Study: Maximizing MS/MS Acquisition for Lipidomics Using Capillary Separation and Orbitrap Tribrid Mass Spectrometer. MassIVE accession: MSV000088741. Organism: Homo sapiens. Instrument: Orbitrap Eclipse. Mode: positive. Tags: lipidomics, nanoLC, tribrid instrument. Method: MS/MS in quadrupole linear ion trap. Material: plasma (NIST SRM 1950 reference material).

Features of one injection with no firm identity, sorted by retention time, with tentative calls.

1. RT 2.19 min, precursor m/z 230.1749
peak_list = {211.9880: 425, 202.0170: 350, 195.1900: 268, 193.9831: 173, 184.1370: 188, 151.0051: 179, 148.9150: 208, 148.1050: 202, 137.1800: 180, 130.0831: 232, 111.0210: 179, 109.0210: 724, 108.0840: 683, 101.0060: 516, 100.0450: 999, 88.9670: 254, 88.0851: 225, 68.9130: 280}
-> Best ion formula, uncertain: C12H24NO3+. Some main peaks are unassigned, so the spectrum may be mixed.

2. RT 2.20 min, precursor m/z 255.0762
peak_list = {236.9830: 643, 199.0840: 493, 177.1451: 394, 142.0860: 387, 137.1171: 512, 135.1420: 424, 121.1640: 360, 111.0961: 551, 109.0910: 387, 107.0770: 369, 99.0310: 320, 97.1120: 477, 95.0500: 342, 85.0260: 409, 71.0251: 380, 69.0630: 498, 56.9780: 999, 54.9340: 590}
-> No annotation.

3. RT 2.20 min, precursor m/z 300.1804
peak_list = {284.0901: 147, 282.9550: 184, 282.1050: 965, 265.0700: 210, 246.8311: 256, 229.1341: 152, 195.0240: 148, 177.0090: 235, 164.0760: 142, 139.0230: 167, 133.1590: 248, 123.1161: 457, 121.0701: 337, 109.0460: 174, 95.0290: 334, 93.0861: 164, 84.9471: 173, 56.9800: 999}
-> Best ion formula, uncertain: C15H26NO5+.
